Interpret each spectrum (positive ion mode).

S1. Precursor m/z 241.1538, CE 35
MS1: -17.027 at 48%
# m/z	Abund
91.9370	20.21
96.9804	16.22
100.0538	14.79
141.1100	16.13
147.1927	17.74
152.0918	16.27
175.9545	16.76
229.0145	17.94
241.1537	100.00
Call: Tentative composition C12H21N2O3+. This scan alone may not settle the call. Some main peaks are unassigned, so the spectrum may be mixed. It comes off at 9.0 min.

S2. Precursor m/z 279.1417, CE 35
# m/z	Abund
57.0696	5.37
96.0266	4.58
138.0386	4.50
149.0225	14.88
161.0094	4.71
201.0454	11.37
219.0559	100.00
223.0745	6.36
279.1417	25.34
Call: Ion formula C11H20N4NaO3+; adduct and structure open. Another ion of the same compound would help confirm this. The spectrum may be mixed. It comes off at 9.0 min.

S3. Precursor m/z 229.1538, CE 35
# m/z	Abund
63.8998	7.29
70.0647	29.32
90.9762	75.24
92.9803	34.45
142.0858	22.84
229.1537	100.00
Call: Tentative composition C11H21N2O3+. This scan alone may not settle the call. The spectrum may be mixed. It comes off at 8.9 min.

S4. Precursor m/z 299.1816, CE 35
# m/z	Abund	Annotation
70.0647	100.00	C4H8N+
72.9736	25.73
112.0858	31.52	C5H10N3+
169.1075	35.60	C7H13N4O+
259.9411	22.97
266.1572	28.42
282.1913	27.69
284.0818	28.10
299.1811	54.88	C12H23N6O3+ (precursor)
Call: Likely formula C12H22N6O3 ([M+H]+, ion C12H23N6O3+). Likely class: Carboxylic acids and derivatives. This scan alone may not settle the call. It comes off at 9.0 min.
Possible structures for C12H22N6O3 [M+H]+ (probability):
- 0.07 NC(=O)C(CCCN=C(N)N)NC(=O)CN1CCCC1=O (in silico)
- 0.04 NC(=O)C(CCCN=C(N)N)NC(=O)C1CCCN1C=O (in silico)
- 0.89 something else

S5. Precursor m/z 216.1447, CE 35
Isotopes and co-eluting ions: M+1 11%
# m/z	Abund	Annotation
52.0662	5.65
53.0837	5.07
55.0539	10.00	C4H7+
56.0490	9.17	C3H6N+
57.0205	6.61
60.0347	5.63
65.0250	4.86
70.0647	24.07	C4H8N+
75.0549	14.66	C2H7N2O+
82.0647	23.61	C5H8N+
95.0600	6.16	C5H7N2+
98.0597	7.98	C5H8NO+
100.0751	45.92	C5H10NO+
112.0750	59.67	C6H10NO+
131.9602	5.55
139.0856	7.59	C7H11N2O+
156.1125	13.78	C7H14N3O+
157.0965	100.00	C7H13N2O2+ (piece *CCCCC(=O)NCC(N)=O)
182.0914	22.68
216.1444	66.02	C8H18N5O2+ (precursor)
Call: [M+H]+ of C8H17N5O2, probably NC(=O)CNC(=O)CCCCN=C(N)N. Likely class: Carboxylic acids and derivatives. It comes off at 9.0 min.
Possible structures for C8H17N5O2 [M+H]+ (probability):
- 0.70 NC(=O)CNC(=O)CCCCN=C(N)N
- 0.05 NCC(=O)NC(C=O)CCCN=C(N)N
- 0.25 something else

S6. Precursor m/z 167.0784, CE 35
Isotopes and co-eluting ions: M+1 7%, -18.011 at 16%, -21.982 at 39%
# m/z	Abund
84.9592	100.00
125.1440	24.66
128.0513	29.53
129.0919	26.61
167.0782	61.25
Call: Reads as inorganic or metal-containing ion. This scan alone may not settle the call. It comes off at 9.0 min.

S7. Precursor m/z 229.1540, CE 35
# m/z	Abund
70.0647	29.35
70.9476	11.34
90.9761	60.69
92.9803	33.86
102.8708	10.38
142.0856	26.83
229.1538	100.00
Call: Tentative composition C11H21N2O3+. This scan alone may not settle the call. The spectrum may be mixed. It comes off at 9.0 min.

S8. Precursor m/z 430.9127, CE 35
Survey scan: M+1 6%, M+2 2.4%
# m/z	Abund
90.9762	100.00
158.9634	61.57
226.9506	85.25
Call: Likely salt cluster ion: C6H6O12Na7+. It comes off at 9.0 min.

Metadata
Organism: Homo sapiens
Mass spectrometer: Obitrap ID-X Tribrid
This injection: decomposition stage: Fresh; clinical group: deceased body donor; material: tibial bone; time: 2-10 days (fresh, pre-placement); method: HILIC, positive ESI, metabolomics
Data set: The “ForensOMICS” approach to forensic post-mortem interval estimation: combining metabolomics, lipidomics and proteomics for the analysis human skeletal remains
